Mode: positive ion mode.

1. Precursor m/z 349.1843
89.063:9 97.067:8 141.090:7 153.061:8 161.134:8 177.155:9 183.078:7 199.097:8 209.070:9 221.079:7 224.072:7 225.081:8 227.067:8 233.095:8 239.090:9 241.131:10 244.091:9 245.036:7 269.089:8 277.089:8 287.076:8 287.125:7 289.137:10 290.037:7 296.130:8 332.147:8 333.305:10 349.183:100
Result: Best ion formula, uncertain: C14H30NaO8+. This ion alone may not settle the call. Retention 2.1 min.

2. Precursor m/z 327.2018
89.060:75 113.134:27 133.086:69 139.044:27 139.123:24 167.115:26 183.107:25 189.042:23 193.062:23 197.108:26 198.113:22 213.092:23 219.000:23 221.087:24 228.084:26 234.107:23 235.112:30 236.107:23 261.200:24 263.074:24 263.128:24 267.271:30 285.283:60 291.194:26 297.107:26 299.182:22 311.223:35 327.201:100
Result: Tentatively heptaethylene glycol, OCCOCCOCCOCCOCCOCCOCCO (C14H30O8, [M+H]+). Some main peaks are unassigned, so the spectrum may be mixed. Retention 2.3 min.

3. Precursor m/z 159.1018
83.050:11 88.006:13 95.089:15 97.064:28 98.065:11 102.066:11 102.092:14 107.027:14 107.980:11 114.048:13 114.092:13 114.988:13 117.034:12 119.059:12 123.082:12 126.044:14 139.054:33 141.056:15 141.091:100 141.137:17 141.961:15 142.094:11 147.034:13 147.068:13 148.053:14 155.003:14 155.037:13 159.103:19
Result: Composition C8H15O3+; not identified further. Some main peaks are unassigned, so the spectrum may be mixed. Retention 2.2 min.

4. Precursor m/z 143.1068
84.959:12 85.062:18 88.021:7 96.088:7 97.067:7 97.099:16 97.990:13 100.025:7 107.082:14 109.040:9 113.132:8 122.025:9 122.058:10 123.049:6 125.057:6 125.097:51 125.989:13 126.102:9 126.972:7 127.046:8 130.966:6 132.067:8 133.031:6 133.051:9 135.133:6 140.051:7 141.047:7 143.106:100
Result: Composition C8H15O2+; not identified further. Retention 2.1 min.

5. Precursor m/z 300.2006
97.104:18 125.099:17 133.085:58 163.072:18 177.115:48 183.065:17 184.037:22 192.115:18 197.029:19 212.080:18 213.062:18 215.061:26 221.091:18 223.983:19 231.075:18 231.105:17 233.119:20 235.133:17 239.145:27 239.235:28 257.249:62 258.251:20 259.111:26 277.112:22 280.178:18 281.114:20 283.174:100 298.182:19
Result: Mass differences fit NH3 to 283.174. Retention 2.2 min.

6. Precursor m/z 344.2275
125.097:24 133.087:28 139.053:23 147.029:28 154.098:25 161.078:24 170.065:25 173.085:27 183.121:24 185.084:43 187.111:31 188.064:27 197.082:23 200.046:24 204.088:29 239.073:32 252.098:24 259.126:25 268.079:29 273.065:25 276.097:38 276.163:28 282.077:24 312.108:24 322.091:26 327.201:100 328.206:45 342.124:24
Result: Best ion formula, uncertain: C14H34NO8+. This ion alone may not settle the call. Some main peaks are unassigned, so the spectrum may be mixed. Retention 2.3 min.

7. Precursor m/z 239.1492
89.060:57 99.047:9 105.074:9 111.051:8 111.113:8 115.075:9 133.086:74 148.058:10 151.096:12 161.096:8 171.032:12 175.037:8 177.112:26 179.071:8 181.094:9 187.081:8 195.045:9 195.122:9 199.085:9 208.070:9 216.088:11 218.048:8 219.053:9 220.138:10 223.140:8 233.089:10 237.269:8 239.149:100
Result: C10H23O6+; most likely C10H22O6 as [M+H]+. No structure assigned. Retention 2.2 min.

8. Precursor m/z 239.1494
83.048:8[C5H7O+] 87.044:7[C4H7O2+] 89.060:31[C4H9O2+] 90.063:6 95.048:6[C6H7O+] 95.083:6 97.100:6[C7H13+] 109.100:6[C8H13+] 111.084:7 119.090:7 131.066:6 133.085:83[C6H13O3+] 134.090:10 140.046:6 151.096:7[C6H15O4+] 161.061:7 163.078:6 166.054:7 166.129:6 168.056:7 171.082:6 177.112:10[C8H17O4+] 194.084:6 209.045:7 221.157:7 227.124:6 230.091:6 239.149:100[C10H23O6+ (precursor)]
Result: Likely pentaethylene glycol, OCCOCCOCCOCCOCCO or a close isomer (C10H22O6, [M+H]+). Retention 2.3 min.
Candidates for C10H22O6 [M+H]+, with the chance of each: pentaethylene glycol, OCCOCCOCCOCCOCCO: 0.43; none of these: 0.57

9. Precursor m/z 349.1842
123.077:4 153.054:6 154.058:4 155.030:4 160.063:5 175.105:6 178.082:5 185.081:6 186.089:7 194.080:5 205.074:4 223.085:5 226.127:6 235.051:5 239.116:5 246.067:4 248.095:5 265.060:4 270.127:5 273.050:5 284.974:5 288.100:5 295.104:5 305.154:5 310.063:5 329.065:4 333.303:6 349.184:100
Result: Best ion formula, uncertain: C14H30NaO8+. This ion alone may not settle the call. Retention 2.2 min.

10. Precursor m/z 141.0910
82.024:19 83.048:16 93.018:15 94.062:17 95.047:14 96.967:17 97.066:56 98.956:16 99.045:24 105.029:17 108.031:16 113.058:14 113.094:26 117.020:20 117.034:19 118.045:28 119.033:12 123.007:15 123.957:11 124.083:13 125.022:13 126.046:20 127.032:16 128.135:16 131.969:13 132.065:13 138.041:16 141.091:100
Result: Composition C8H13O2+; not identified further. Retention 2.2 min.

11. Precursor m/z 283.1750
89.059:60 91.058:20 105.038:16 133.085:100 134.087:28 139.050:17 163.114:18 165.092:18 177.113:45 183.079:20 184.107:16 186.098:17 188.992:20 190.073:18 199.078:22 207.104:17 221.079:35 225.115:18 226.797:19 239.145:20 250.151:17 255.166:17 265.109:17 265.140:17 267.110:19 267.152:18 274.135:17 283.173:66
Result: By mass alone: 139.050 C6H7N2O2+, 89.059 C4H9O2+. Retention 2.3 min.

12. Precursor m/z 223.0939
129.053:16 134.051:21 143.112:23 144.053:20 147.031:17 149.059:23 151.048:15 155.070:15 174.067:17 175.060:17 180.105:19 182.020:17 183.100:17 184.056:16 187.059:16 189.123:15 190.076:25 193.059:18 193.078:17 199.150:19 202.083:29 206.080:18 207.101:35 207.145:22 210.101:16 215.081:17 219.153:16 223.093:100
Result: Best ion formula, uncertain: C10H16NaO4+. A better scan would help confirm this. Some main peaks are unassigned, so the spectrum may be mixed. Retention 2.2 min.

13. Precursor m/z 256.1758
89.059:12 108.093:5 109.102:5 111.095:5 117.059:5 133.086:30[C6H13O3+] 134.090:7 139.050:8 143.112:5 161.129:5 168.105:5 177.112:9[C8H17O4+] 177.134:4 179.080:5 191.077:5 195.124:13[C8H19O5+] 196.066:5 200.176:4 205.077:5 211.067:5 213.094:5 215.055:5 216.071:5 237.069:5 239.149:100[C10H23O6+] 240.156:8 241.147:7 244.076:7
Result: Best ion formula, uncertain: C10H26NO6+. This ion alone may not settle the call. Retention 2.3 min.

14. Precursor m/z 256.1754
82.028:9 89.059:30[C4H9O2+] 122.028:9 127.081:9 133.063:12 133.085:29[C6H13O3+] 137.099:10 141.089:9 151.098:9 153.130:8 157.990:8 170.085:8 173.135:8 179.038:8 183.089:8 191.072:10 193.089:8 201.063:9 202.079:8 211.057:12 213.074:9 223.088:8 227.133:9 230.093:8 239.150:100[C10H23O6+] 239.239:8 240.151:25 248.052:8
Result: Best ion formula, uncertain: C10H26NO6+. Retention 2.2 min.

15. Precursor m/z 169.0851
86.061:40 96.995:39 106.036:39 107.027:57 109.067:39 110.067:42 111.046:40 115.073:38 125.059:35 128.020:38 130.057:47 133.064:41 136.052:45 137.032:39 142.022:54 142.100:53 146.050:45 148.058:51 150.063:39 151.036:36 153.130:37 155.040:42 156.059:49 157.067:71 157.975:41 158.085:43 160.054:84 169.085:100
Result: Best ion formula, uncertain: C9H13O3+. A better scan would help confirm this. Some main peaks are unassigned, so the spectrum may be mixed. Retention 2.3 min.

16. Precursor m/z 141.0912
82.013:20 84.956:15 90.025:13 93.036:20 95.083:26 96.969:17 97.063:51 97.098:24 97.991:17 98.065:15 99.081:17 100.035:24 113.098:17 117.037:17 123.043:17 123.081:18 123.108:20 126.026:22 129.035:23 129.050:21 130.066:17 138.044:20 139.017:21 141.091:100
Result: Composition C8H13O2+; not identified further. Retention 2.2 min.

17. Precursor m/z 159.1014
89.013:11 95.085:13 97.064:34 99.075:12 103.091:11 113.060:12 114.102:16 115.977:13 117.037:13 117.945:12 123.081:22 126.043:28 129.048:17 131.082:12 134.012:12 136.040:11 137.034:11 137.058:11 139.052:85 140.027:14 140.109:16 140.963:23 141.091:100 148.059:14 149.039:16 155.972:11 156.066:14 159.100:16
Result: Composition C8H15O3+; not identified further. Some main peaks are unassigned, so the spectrum may be mixed. Retention 2.2 min.

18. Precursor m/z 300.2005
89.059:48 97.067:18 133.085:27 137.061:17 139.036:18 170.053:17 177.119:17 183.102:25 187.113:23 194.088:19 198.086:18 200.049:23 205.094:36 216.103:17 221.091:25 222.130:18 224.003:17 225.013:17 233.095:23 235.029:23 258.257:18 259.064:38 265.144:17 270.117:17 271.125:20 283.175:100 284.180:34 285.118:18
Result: Not annotated. Retention 2.2 min.

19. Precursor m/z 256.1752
90.066:11 95.089:8 99.081:8[C6H11O+] 111.044:8[C6H7O2+] 133.087:24[C6H13O3+] 137.051:7 151.074:12 153.127:7 161.063:17 165.057:8 181.101:7 183.104:9 187.043:7 193.084:8 197.046:8 198.058:9 213.169:10 216.065:9 218.065:7 220.025:8 221.186:8 232.009:8 233.040:13 233.061:13 239.149:100[C10H23O6+] 240.151:20 241.158:8 243.098:9
Result: Best ion formula, uncertain: C10H26NO6+. Retention 2.2 min.
Candidates for C10H22O6 [M+NH4]+, with the chance of each: pentaethylene glycol, OCCOCCOCCOCCOCCO: 0.18; none of these: 0.82

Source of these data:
Listed for the study as a whole: Homo sapiens, environmental samples
Acquired on: maXis
Preparation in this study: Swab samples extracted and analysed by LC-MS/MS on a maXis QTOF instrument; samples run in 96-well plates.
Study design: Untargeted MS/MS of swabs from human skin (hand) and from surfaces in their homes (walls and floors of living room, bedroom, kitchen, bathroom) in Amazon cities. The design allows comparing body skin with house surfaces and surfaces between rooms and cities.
Material: house wall surface
Dataset: Amazon skin and environmental samples
MassIVE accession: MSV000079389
